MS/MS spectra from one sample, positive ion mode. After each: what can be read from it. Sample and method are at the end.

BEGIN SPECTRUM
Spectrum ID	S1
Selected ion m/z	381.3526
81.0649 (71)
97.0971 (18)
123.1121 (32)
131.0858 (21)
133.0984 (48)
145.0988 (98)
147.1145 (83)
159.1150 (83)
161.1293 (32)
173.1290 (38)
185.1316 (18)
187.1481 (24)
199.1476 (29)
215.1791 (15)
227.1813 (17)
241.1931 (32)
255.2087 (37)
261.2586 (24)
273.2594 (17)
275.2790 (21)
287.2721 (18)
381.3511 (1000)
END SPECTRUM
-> Composition C28H45+; not identified further. Eluted at 351 s.

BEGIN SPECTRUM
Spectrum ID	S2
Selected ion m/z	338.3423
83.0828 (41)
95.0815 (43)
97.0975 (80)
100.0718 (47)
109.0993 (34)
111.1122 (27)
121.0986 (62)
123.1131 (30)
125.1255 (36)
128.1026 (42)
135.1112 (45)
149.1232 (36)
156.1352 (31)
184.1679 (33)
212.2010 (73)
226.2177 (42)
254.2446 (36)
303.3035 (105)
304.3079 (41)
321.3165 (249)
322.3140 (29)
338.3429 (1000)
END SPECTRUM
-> Mass differences fit NH3 to 321.3165, H2O + NH3 to 303.3035. Probably FA 22:1 amide, C22H43NO, as [M+H]+. (p = 0.74). Eluted at 355 s.

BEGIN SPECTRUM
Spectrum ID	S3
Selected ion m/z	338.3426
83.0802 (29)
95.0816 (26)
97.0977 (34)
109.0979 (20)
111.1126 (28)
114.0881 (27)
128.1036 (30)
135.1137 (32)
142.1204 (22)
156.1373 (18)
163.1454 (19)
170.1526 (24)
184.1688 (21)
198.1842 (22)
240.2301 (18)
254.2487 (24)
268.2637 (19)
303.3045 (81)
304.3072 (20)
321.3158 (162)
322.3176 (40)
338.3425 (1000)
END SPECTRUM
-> Mass differences fit NH3 to 321.3158, H2O + NH3 to 303.3045. A weak lead: FA 22:1 amide, C22H43NO, [M+H]+. This scan alone may not settle the call. (p = 0.53). Eluted at 356 s.

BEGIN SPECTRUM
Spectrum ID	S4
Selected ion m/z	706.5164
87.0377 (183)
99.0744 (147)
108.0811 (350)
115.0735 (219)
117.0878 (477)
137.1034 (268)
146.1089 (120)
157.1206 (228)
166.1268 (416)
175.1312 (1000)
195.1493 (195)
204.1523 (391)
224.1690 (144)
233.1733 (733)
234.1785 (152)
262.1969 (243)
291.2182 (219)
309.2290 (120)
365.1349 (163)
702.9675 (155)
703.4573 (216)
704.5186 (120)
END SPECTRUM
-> Tentative composition C41H73NO6P+. This ion alone may not settle the call. Eluted at 358 s.

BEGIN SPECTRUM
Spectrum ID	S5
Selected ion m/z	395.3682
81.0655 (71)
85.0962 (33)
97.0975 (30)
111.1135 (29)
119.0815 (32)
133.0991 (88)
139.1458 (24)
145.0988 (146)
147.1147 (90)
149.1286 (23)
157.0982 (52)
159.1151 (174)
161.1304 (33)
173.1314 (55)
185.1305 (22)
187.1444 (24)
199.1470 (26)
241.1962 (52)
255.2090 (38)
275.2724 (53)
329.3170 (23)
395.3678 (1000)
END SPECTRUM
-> Tentative composition C29H47+. Class: Steroids and steroid derivatives. (p = 0.88). Eluted at 360 s.
Structure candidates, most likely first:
19% Ikshusterol, CCC(CCC(C)C1CCC2C3C(O)C=C4CC(O)CCC4(C)C3CCC12C)C(C)C as [M+H-2H2O]+
4% Stigmast-4-ene-3,6-diol, CCC(CCC(C)C1CCC2C3CC(O)C4=CC(O)CCC4(C)C3CCC12C)C(C)C as [M+H-2H2O]+
4% CCC(CCC(C)C1CCC2C3C=CC4=CC=CCC4(C)C3CCC12C)C(C)C as [M+H]+
73% none of these

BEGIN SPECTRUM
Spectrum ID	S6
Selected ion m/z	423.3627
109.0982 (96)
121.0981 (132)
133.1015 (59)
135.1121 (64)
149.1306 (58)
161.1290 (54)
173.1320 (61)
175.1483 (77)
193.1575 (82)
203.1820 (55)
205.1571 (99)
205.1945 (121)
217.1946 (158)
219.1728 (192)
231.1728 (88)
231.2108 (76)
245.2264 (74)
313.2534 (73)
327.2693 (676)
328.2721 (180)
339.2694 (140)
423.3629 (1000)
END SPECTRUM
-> Ion C30H47O+, likely [M+H]+ of C30H46O; structure open. (p = 0.83). Eluted at 361 s.

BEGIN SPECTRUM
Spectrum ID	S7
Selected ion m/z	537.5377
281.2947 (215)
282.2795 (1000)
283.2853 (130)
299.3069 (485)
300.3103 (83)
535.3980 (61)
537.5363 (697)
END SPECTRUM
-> [M+H]+ of C34H68N2O2; a weak lead is N-[2-(hexadecanoylamino)ethyl]hexadecanamide, CCCCCCCCCCCCCCCC(=O)NCCNC(=O)CCCCCCCCCCCCCCC or something close to it. Class: Fatty Acyls. (p = 0.67). Eluted at 363 s.
Structure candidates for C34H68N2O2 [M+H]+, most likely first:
67% N-[2-(hexadecanoylamino)ethyl]hexadecanamide, CCCCCCCCCCCCCCCC(=O)NCCNC(=O)CCCCCCCCCCCCCCC
33% none of these

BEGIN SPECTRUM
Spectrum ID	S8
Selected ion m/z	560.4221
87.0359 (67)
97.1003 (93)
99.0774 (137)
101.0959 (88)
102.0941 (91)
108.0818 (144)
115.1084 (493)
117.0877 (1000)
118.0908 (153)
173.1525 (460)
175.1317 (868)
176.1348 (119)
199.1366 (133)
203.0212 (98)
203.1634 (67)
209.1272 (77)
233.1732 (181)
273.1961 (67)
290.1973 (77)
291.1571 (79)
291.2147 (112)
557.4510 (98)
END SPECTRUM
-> Small ions: 108.0818 C7H10N+, 97.1003 C7H13+. Eluted at 367 s.

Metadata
Organism: Homo sapiens
MS platform: maXis
This injection: clinical group: healthy; material: skin
Study: DrugMetabolism
Tags: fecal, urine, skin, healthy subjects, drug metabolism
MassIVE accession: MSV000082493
